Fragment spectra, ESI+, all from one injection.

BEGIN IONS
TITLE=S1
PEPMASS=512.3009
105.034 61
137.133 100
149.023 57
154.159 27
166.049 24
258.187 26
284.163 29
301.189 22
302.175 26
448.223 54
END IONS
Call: Fragments with one fitting formula: 154.159 C10H20N+, 137.133 C10H17+. Retention 398 s.

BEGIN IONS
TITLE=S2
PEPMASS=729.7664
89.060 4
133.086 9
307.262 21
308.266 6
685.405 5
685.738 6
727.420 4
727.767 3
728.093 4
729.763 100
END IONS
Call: Fragments with one fitting formula: 133.086 C6H13O3+. Retention 384 s.

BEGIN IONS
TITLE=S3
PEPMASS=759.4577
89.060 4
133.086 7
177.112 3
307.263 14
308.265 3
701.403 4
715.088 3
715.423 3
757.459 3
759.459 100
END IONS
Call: Fragments with one fitting formula: 133.086 C6H13O3+, 89.060 C4H9O2+. Retention 388 s.

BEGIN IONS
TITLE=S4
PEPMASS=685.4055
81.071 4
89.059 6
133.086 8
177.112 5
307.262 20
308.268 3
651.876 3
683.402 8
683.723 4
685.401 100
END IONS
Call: Fragments with one fitting formula: 133.086 C6H13O3+, 89.059 C4H9O2+. Retention 385 s.

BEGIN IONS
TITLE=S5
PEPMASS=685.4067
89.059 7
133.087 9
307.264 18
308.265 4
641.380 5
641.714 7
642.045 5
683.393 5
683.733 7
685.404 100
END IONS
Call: Fragments with one fitting formula: 89.059 C4H9O2+. Retention 382 s.

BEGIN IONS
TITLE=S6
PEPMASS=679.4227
89.060 42
133.085 36
177.111 22
307.262 66 C20H35O2+
656.053 53
656.381 44
656.716 16
657.054 15
677.404 13
679.420 100 C42H55N4O4+ (precursor)
END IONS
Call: C42H55N4O4+; most likely C42H54N4O4 as [M+H]+. No structure assigned. This scan alone may not settle the call. Retention 381 s.

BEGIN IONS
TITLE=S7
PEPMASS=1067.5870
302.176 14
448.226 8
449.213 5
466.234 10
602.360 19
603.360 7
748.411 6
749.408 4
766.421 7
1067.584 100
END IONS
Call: Unassigned. Retention 374 s.

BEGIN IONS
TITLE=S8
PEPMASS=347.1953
104.971 15 H3NaO3P+
153.089 6 C7H14NaO2+
171.099 60
172.102 4
235.070 100 C7H17NaO5P+
236.075 6
347.194 9 C15H33NaO5P+ (precursor)
END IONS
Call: Tentative composition C15H33NaO5P+. Retention 373 s.

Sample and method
Source given for the study: Marine Sediment
Acquired on: impact
Method: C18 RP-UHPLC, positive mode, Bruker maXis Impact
Extract: 50% methanol
Material: marine reef sediment
Data set: SEED Sediment Samples Dec 2018
Tags: Marine Sediment, Reef, Soil
Accession: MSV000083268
